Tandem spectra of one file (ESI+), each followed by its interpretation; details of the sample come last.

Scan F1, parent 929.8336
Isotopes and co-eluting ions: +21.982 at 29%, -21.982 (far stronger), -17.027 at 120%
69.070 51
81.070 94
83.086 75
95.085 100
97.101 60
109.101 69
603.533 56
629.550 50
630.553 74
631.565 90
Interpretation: Tentative composition C59H110NO6+. tR 25.3 min. Collision energy 27.5.

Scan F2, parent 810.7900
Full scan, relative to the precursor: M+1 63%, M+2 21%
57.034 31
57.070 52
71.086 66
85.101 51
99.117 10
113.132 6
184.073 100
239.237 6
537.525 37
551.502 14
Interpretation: By mass alone: 113.132 C8H17+, 99.117 C7H15+, 85.101 C6H13+, 71.086 C5H11+, 57.070 C4H9+, 57.034 C3H5O+. tR 25.2 min. Collision energy 27.5.

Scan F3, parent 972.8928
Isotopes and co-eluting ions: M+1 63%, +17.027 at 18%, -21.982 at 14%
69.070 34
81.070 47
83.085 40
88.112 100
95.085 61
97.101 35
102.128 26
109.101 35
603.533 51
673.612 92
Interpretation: Composition C62H118NO6+; not identified further. Likely class: Glycerolipids. This scan alone may not settle the call. tR 25.3 min. Collision energy 27.5.
Peak formulas, by exact mass: m/z 69.070 C5H9+; m/z 81.070 C6H9+; m/z 83.085 C6H11+; m/z 95.085 C7H11+; m/z 97.101 C7H13+; m/z 109.101 C8H13+; m/z 603.533 C39H71O4+; m/z 673.612 C44H81O4+

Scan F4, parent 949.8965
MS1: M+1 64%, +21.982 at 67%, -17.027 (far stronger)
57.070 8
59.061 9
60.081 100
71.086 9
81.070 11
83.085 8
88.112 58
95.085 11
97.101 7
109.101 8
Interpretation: Tentative composition C60H118NO6+. What was isolated is the M+1 isotope of that ion. tR 25.3 min. Collision energy 27.5.

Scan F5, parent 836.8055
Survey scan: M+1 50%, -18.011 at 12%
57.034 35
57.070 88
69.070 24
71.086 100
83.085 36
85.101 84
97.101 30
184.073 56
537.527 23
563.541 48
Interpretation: By mass alone: 97.101 C7H13+, 85.101 C6H13+, 83.085 C6H11+, 71.086 C5H11+, 69.070 C5H9+, 57.070 C4H9+, 57.034 C3H5O+. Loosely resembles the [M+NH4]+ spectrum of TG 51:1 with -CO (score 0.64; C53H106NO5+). tR 25.3 min. Collision energy 27.5.

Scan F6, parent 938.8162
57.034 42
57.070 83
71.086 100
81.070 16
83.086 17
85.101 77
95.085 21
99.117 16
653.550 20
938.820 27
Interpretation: Tentative composition C58H109NNaO6+. Another ion of the same compound would help confirm this. The spectrum may be mixed. tR 25.2 min. Collision energy 27.5.
Peak formulas, by exact mass: m/z 57.034 C3H5O+; m/z 57.070 C4H9+; m/z 71.086 C5H11+; m/z 81.070 C6H9+; m/z 83.086 C6H11+; m/z 85.101 C6H13+; m/z 95.085 C7H11+; m/z 99.117 C7H15+; m/z 653.550 C41H74NaO4+; m/z 938.820 C58H109NNaO6+ (precursor)

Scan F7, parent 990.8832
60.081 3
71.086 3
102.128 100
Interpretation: Tentative composition C65H116NO5+. The spectrum may be mixed. tR 25.3 min. Collision energy 27.5.

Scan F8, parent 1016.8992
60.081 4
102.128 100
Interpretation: Tentative composition C67H118NO5+. Another ion of the same compound would help confirm this. The spectrum may be mixed. tR 25.2 min. Collision energy 27.5.
Peak formulas, by exact mass: m/z 102.128 C6H16N+

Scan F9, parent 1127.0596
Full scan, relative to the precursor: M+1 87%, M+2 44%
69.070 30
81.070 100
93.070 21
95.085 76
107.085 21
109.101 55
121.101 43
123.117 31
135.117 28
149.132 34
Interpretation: Tentative composition C80H136NO+. tR 25.3 min. Collision energy 27.5.
Peak formulas, by exact mass: m/z 69.070 C5H9+; m/z 81.070 C6H9+; m/z 93.070 C7H9+; m/z 95.085 C7H11+; m/z 107.085 C8H11+; m/z 109.101 C8H13+; m/z 121.101 C9H13+; m/z 123.117 C9H15+; m/z 135.117 C10H15+; m/z 149.132 C11H17+
Structure candidates for C80H132O [M+NH4]+, most likely first: Dolichol-16, CC(C)=CCCC(C)=CCCC(C)=CCCC(C)=CCCC(C)=CCCC(C)=CCCC(C)=CCCC(C)=CCCC(C)=CCCC(C)=CCCC(C)=CCCC(C)=CCCC(C)=CCCC(C)=CCCC(C)=CCCC(C)CCO (29%); not listed (71%)

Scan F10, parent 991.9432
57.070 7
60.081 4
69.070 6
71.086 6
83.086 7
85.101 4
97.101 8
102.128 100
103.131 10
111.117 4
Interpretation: Tentative composition C63H124NO6+. What was isolated is the M+1 isotope of that ion. The spectrum may be mixed. tR 25.2 min. Collision energy 27.5.

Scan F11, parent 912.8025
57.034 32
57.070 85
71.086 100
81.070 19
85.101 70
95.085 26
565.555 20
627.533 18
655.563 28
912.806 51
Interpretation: By mass alone: 95.085 C7H11+, 85.101 C6H13+, 81.070 C6H9+, 71.086 C5H11+, 57.070 C4H9+, 57.034 C3H5O+. The spectrum may be mixed. tR 25.2 min. Collision energy 27.5.

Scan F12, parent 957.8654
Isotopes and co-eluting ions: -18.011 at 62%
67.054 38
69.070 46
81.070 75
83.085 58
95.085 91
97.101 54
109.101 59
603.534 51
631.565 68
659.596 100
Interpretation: Tentative composition C61H114NO6+. tR 25.2 min. Collision energy 27.5.

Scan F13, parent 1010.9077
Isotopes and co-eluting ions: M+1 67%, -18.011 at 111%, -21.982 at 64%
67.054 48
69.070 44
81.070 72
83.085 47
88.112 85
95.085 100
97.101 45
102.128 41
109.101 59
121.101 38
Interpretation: Tentative composition C65H120NO6+. tR 25.2 min. Collision energy 27.5.
Peak formulas, by exact mass: m/z 67.054 C5H7+; m/z 69.070 C5H9+; m/z 81.070 C6H9+; m/z 83.085 C6H11+; m/z 95.085 C7H11+; m/z 97.101 C7H13+; m/z 109.101 C8H13+; m/z 121.101 C9H13+

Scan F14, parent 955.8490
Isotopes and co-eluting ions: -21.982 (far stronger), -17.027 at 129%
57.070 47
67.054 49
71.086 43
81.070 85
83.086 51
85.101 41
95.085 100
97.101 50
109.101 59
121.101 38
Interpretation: Tentative composition C61H112NO6+. tR 25.2 min. Collision energy 27.5.

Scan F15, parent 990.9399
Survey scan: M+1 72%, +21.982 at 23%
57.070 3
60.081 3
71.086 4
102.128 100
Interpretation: Tentative composition C63H124NO6+. tR 25.3 min. Collision energy 27.5.

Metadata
Acquired on: Thermo Q Exactive Orbitrap
Sample metadata: run type: pooled QC; method: positive mode; sample source: Heart; treatment: High Fat Diet; genotype: WT; material: Heart
Title: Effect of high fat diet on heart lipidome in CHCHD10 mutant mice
